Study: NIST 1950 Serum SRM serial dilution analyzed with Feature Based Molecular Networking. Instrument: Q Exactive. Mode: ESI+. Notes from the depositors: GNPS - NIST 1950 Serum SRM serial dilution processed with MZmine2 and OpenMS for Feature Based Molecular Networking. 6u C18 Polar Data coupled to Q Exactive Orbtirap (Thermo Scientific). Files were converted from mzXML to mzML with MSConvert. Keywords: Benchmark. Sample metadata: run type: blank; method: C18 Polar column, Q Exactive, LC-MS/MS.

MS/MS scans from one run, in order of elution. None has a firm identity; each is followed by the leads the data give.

{"spectrum": 1, "prec_mz": 496.4207, "charge": "1+", "rt_s": 175, "mz": [57.0703, 71.0857, 85.1010, 89.0596, 133.0858, 177.1123, 237.9875, 283.1736], "intensity": [109, 101, 74, 1000, 547, 120, 62, 366], "ann": ["C4H9+", "C5H11+", "C6H13+", "", "", "", "", "C12H27O7+"]}
Interpretation: C26H58NO7+; most likely C26H54O7 as [M+NH4]+. No structure assigned. Confidence 0.90.
Chance of each structure for C26H54O7 [M+NH4]+: 0.30 3,6,9,12,15,18-Hexaoxadotriacontan-1-ol, CCCCCCCCCCCCCCOCCOCCOCCOCCOCCOCCO; 0.07 CCCCCCCCCCCCC(C)OCCOCCOCCOCCOCCOCCO (in silico); 0.63 other

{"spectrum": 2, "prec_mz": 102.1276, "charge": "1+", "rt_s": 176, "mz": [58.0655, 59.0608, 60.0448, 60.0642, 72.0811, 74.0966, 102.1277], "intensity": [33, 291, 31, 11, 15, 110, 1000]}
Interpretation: C6H16N+; most likely C6H15N as [M+H]+. No structure assigned.

{"spectrum": 3, "prec_mz": 174.1026, "charge": "1+", "rt_s": 176, "mz": [54.0020, 87.0443, 100.1121, 132.0807, 133.0761, 147.0912, 158.0717, 174.1024], "intensity": [21, 36, 30, 26, 26, 27, 35, 1000], "ann": ["", "", "", "C9H10N+ loss of CH2N2", "C8H9N2+ loss of C2H3N", "C9H11N2+ loss of HCN", "C9H8N3+ loss of CH4", "C10H12N3+ precursor"]}
Interpretation: Ion formula probably C10H12N3+. Confidence 0.52.

{"spectrum": 4, "prec_mz": 540.4465, "charge": "1+", "rt_s": 177, "mz": [57.0704, 59.0496, 71.0859, 89.0597, 98.8861, 117.0914, 133.0862, 177.1120, 199.0091, 283.2633, 284.2682, 327.2003, 526.0119], "intensity": [172, 97, 153, 1000, 70, 75, 585, 135, 83, 140, 131, 139, 86], "ann": ["C4H9+", "C3H7O+", "C5H11+", "", "", "C6H13O2+", "", "", "", "C18H35O2+", "", "C14H31O8+", ""]}
Interpretation: C28H62NO8+; most likely C28H58O8 as [M+NH4]+. No structure assigned. Confidence 0.87.
Chance of each structure for C28H58O8 [M+NH4]+: 0.50 CCCCCCCCCCCCCCOCCOCCOCCOCCOCCOCCOCCO; 0.50 other

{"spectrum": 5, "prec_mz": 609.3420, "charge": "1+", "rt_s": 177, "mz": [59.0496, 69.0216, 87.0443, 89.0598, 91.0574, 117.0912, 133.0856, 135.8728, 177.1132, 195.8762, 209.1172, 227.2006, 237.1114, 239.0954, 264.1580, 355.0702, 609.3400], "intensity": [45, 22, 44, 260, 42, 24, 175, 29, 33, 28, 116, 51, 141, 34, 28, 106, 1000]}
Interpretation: Formula: undetermined. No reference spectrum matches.

{"spectrum": 6, "prec_mz": 256.1750, "charge": "1+", "rt_s": 178, "mz": [87.0441, 89.0597, 90.0629, 107.0705, 133.0858, 134.0891, 151.0964, 177.1124, 195.1227, 239.1487, 240.1527], "intensity": [25, 1000, 10, 34, 646, 14, 50, 78, 39, 705, 46], "ann": ["", "C4H9O2+", "", "", "C6H13O3+", "", "C6H15O4+", "C8H17O4+ loss of C2H9NO2", "", "C10H23O6+ loss of NH3", ""]}
Interpretation: Tentatively pentaethylene glycol, OCCOCCOCCOCCOCCO (C10H22O6, [M+NH4]+). Confidence 0.61.
Chance of each structure for C10H22O6 [M+NH4]+: 0.61 pentaethylene glycol, OCCOCCOCCOCCOCCO; 0.39 other

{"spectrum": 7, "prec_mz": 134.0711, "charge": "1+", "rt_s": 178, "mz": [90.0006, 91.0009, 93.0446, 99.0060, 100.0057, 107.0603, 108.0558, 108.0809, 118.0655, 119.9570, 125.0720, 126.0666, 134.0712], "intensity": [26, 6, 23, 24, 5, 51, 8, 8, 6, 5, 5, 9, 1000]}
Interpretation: Ion formula probably C7H8N3+.

{"spectrum": 8, "prec_mz": 564.3584, "charge": "1+", "rt_s": 179, "mz": [87.0442, 89.0598, 100.9727, 108.8434, 122.1461, 133.0861, 177.1130, 209.1171, 210.1206, 237.1123, 354.3986, 416.1809], "intensity": [112, 1000, 65, 57, 66, 596, 78, 537, 107, 390, 68, 73], "ann": ["C4H7O2+", "C4H9O2+ (piece *CCOCCO)", "", "", "", "C6H13O3+ (piece *CCOCCOCCO)", "C8H17O4+ (piece *CCOCCOCCOCCO)", "C12H17O3+", "", "C13H17O4+", "", ""]}
Interpretation: Likely dodecaethylene glycol, OCCOCCOCCOCCOCCOCCOCCOCCOCCOCCOCCOCCO (C24H50O13, [M+NH4]+). Confidence 0.82.
Chance of each structure for C24H50O13 [M+NH4]+: 0.82 dodecaethylene glycol, OCCOCCOCCOCCOCCOCCOCCOCCOCCOCCOCCOCCO; 0.04 COC(COCCOCCOCCOCCOCCOCCOCCOCCOCCOCCO)OC; 0.03 OCCOCCOCCOCCOCCOCCCCOCCOCCOCCOCCOCCOO; 0.11 other

{"spectrum": 9, "prec_mz": 180.1129, "charge": "1+", "rt_s": 180, "mz": [59.0608, 97.0762, 116.9719, 121.0762, 122.0601, 124.0865, 134.0710, 135.0916, 136.0866, 138.0917, 138.1023, 139.0867, 139.0975, 139.9877, 162.1024, 163.0863, 164.0816, 180.1129], "intensity": [151, 129, 957, 232, 59, 59, 131, 75, 60, 114, 756, 158, 169, 470, 76, 133, 243, 1000], "ann": ["C2H7N2+", "C5H9N2+ loss of C4H5NO", "", "C7H9N2+ loss of C2H5NO", "C7H8NO+ loss of C2H6N2", "C6H10N3+ loss of C3H4O", "C7H8N3+ loss of C2H6O", "C8H11N2+ loss of CH3NO", "C7H10N3+ loss of C2H4O", "C8H12NO+ loss of CH2N2", "C7H12N3+ loss of C2H2O", "C7H11N2O+ loss of C2H3N", "", "", "C9H12N3+ loss of H2O", "C9H11N2O+ loss of NH3", "C8H10N3O+ loss of CH4", "C9H14N3O+ precursor"]}
Interpretation: C9H14N3O+; most likely C9H13N3O as [M+H]+. No structure assigned. Confidence 0.73.

{"spectrum": 10, "prec_mz": 300.2007, "charge": "1+", "rt_s": 182, "mz": [87.0440, 89.0597, 90.0633, 90.9770, 107.0704, 133.0859, 177.1119, 195.1231, 239.1488, 283.1746, 284.1780], "intensity": [24, 1000, 24, 11, 31, 581, 150, 29, 25, 420, 31], "ann": ["", "C4H9O2+", "", "", "", "C6H13O3+", "", "", "", "C12H27O7+ loss of NH3", ""]}
Interpretation: Tentatively Hexaethylene glycol, OCCOCCOCCOCCOCCOCCO (C12H26O7, [M+NH4]+). Confidence 0.60.
Chance of each structure for C12H26O7 [M+NH4]+: 0.60 Hexaethylene glycol, OCCOCCOCCOCCOCCOCCO; 0.40 other

{"spectrum": 11, "prec_mz": 109.0759, "charge": "1+", "rt_s": 182, "mz": [65.0390, 68.0498, 69.0450, 80.0496, 81.0449, 82.0652, 83.0604, 92.0492, 93.0447, 93.0574, 93.0699, 95.0729, 109.0760], "intensity": [6, 30, 41, 10, 23, 37, 17, 13, 24, 12, 6, 7, 1000], "ann": ["C5H5+ loss of CH4N2", "C4H6N+ loss of C2H3N", "C3H5N2+ loss of C3H4", "C5H6N+ loss of CH3N", "C4H5N2+ loss of C2H4", "C5H8N+ loss of HCN", "C4H7N2+ loss of C2H2", "C6H6N+ loss of NH3", "C5H5N2+ loss of CH4", "C6H7N+•", "", "", "C6H9N2+ precursor"]}
Interpretation: Ion formula probably C6H9N2+. This spectrum alone may not be enough to confirm it. Confidence 0.78.

{"spectrum": 12, "prec_mz": 422.3842, "charge": "1+", "rt_s": 183, "mz": [57.0704, 71.0859, 85.1012, 89.0598, 90.9764, 115.0739, 133.0861, 151.0954, 177.1124, 195.1228, 255.2318, 405.3571], "intensity": [283, 297, 220, 1000, 96, 59, 541, 54, 94, 411, 106, 359], "ann": ["C4H9+", "C5H11+", "C6H13+", "", "", "", "", "", "", "C8H19O5+", "", "C23H49O5+ loss of NH3"]}
Interpretation: Likely 2-[2-[2-(2-pentadecoxyethoxy)ethoxy]ethoxy]ethanol, CCCCCCCCCCCCCCCOCCOCCOCCOCCO or a close isomer (C23H48O5, [M+NH4]+). Confidence 0.71.
Chance of each structure for C23H48O5 [M+NH4]+: 0.71 2-[2-[2-(2-pentadecoxyethoxy)ethoxy]ethoxy]ethanol, CCCCCCCCCCCCCCCOCCOCCOCCOCCO; 0.29 other

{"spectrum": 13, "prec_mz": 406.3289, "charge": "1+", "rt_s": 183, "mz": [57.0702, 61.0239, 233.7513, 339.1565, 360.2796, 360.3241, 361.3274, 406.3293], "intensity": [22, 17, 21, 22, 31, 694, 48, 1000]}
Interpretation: Neutral losses: CH2O2 to 360.3241. Tentative formulas, best first: C25H44NO3+, score 0.59. Top candidate: [M+H]+ of C25H43NO3. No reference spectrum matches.

{"spectrum": 14, "prec_mz": 113.0708, "charge": "1+", "rt_s": 185, "mz": [55.0183, 55.0547, 56.0499, 59.0608, 68.0498, 69.0450, 69.0702, 70.0653, 71.0607, 72.0446, 72.0810, 83.0604, 84.0811, 85.0762, 95.0602, 96.0444, 96.0807, 113.0709], "intensity": [16, 10, 17, 82, 28, 334, 9, 62, 61, 15, 77, 20, 8, 18, 62, 20, 123, 1000], "ann": ["C3H3O+ loss of C2H6N2", "", "C3H6N+ loss of C2H3NO", "C2H7N2+ loss of C3H2O", "C4H6N+ loss of CH3NO", "C3H5N2+ loss of C2H4O", "", "C4H8N+ loss of HNCO", "C3H7N2+ loss of C2H2O", "C3H6NO+ loss of C2H3N", "", "C4H7N2+ loss of CH2O", "", "C4H9N2+ loss of CO", "C5H7N2+ loss of H2O", "C5H6NO+ loss of NH3", "", "C5H9N2O+ precursor"]}
Interpretation: C5H9N2O+; most likely C5H8N2O as [M+H]+. No structure assigned. Confidence 0.83.
Chance of each structure for C5H8N2O [M+H]+: 0.14 OCCn1ccnc1; 0.86 other

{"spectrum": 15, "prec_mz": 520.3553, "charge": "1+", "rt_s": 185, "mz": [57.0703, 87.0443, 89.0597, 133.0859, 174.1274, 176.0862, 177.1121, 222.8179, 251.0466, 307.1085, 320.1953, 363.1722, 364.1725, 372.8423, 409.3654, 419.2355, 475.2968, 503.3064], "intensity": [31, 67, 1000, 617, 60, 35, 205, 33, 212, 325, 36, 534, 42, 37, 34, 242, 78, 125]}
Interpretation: Ion formula probably C30H51NO4P+.

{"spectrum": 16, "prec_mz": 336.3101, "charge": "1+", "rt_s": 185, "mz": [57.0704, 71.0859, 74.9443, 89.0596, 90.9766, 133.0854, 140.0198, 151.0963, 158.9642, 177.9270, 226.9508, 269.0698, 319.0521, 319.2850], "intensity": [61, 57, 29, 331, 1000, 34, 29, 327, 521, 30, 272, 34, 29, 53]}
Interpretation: Ion formula probably C18H42NO4+. This spectrum alone may not be enough to confirm it. Much of the strong signal is not assigned to this ion.

{"spectrum": 17, "prec_mz": 139.0866, "charge": "1+", "rt_s": 187, "mz": [56.0500, 57.0452, 59.0608, 69.0450, 74.0965, 81.0447, 94.0650, 96.0807, 97.0761, 98.0602, 98.0713, 98.0965, 99.0551, 111.0913, 116.9719, 121.0760, 122.0712, 139.0864], "intensity": [89, 104, 56, 79, 84, 53, 56, 74, 235, 104, 247, 95, 61, 72, 120, 172, 116, 1000], "ann": ["C3H6N+ loss of C4H5NO", "C2H5N2+ loss of C5H6O", "C2H7N2+ loss of C5H4O", "C3H5N2+ loss of C4H6O", "", "C4H5N2+ loss of C3H6O", "C6H8N+ loss of CH3NO", "C6H10N+ loss of HNCO", "C5H9N2+ loss of C2H2O", "C5H8NO+ loss of C2H3N", "", "", "C4H7N2O+ loss of C3H4", "C6H11N2+ loss of CO", "", "C7H9N2+ loss of H2O", "", "C7H11N2O+ precursor"]}
Interpretation: Ion formula probably C7H11N2O+. Confidence 0.81.

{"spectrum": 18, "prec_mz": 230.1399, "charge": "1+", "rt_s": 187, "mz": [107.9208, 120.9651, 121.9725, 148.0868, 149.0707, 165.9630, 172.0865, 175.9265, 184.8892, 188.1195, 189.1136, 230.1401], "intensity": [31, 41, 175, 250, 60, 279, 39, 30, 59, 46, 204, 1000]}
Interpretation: Composition C12H16N5+; not identified further. This ion alone may not settle the call.

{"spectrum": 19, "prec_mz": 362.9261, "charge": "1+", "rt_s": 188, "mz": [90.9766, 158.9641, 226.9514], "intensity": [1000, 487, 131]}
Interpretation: Reads as salt cluster ion (C5H5O10Na6+). Confidence 0.94.

{"spectrum": 20, "prec_mz": 492.3233, "charge": "1+", "rt_s": 188, "mz": [57.0704, 251.0458, 270.2434, 307.1087, 313.1401, 357.1487, 363.1719, 364.1752, 419.2340, 420.2391, 475.2956], "intensity": [68, 306, 84, 471, 19, 158, 1000, 99, 499, 73, 128], "ann": ["C4H9+", "C12H12O4P+", "", "C16H20O4P+", "", "", "C20H28O4P+", "", "C24H36O4P+ loss of C4H11N", "", "C28H44O4P+ loss of NH3"]}
Interpretation: Tentatively bis(2,4-ditert-butylphenyl) hydrogen phosphate, CC(C)(C)c1ccc(OP(=O)(O)Oc2ccc(C(C)(C)C)cc2C(C)(C)C)c(C(C)(C)C)c1 (C28H43O4P, [M+NH4]+). Likely class: Organic phosphoric acids and derivatives. Confidence 0.64.
Chance of each structure for C28H43O4P [M+NH4]+: 0.64 bis(2,4-ditert-butylphenyl) hydrogen phosphate, CC(C)(C)c1ccc(OP(=O)(O)Oc2ccc(C(C)(C)C)cc2C(C)(C)C)c(C(C)(C)C)c1; 0.04 bis(2,6-ditert-butylphenyl) hydrogen phosphate, CC(C)(C)c1cccc(C(C)(C)C)c1OP(=O)(O)Oc1c(C(C)(C)C)cccc1C(C)(C)C; 0.03 bis(3,5-ditert-butylphenyl) hydrogen phosphate, CC(C)(C)c1cc(OP(=O)(O)Oc2cc(C(C)(C)C)cc(C(C)(C)C)c2)cc(C(C)(C)C)c1; 0.29 other

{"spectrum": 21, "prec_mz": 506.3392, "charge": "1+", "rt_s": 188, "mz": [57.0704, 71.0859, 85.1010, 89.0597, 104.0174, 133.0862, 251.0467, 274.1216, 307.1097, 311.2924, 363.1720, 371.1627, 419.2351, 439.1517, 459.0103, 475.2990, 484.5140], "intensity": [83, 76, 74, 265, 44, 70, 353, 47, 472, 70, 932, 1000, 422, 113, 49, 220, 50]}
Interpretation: Neutral losses: CH5N to 475.2990. Formula: undetermined. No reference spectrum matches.

{"spectrum": 22, "prec_mz": 516.3004, "charge": "1+", "rt_s": 189, "mz": [69.0341, 83.0493, 87.0441, 89.0597, 98.8675, 99.0440, 111.0441, 133.0855, 155.0703, 177.1121, 219.7695, 305.1574, 499.2755, 503.3761], "intensity": [127, 96, 490, 1000, 66, 167, 189, 569, 144, 148, 87, 96, 302, 88], "ann": ["C4H5O+", "C5H7O+", "C4H7O2+", "C4H9O2+", "", "C5H7O2+", "C6H7O2+", "C6H13O3+", "C8H11O3+", "C8H17O4+", "", "", "C22H43O12+ loss of NH3", ""]}
Interpretation: C22H46NO12+; most likely C22H42O12 as [M+NH4]+. No structure assigned. Confidence 0.87.
Chance of each structure for C22H42O12 [M+NH4]+: 0.35 OCCOCCOCCOCCOC1COC2C(OCCOCCOCCOCCO)COC12; 0.16 O=C(CCCCC(=O)OCCOCCOCCOCCO)OCCOCCOCCOCCO; 0.49 other

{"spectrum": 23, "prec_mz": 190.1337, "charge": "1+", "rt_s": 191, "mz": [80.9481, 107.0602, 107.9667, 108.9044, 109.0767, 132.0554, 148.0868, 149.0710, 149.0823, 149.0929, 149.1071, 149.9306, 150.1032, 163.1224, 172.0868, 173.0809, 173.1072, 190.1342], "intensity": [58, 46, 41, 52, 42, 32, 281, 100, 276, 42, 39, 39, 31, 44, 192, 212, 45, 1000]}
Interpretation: Ion formula probably C11H16N3+.

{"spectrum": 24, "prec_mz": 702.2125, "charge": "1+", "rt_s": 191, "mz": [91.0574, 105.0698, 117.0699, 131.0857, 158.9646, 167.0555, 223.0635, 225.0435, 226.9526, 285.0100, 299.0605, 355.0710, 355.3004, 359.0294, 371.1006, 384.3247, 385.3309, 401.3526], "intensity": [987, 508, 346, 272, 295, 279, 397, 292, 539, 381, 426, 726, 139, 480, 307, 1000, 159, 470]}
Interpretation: Formula: undetermined. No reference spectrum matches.

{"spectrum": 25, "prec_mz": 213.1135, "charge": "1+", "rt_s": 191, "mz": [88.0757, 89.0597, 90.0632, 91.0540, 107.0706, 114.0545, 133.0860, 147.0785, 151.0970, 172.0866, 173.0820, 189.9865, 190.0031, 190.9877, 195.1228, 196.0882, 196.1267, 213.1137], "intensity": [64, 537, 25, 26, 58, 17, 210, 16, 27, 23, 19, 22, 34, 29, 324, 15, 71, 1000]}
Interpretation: Formula: undetermined. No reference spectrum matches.
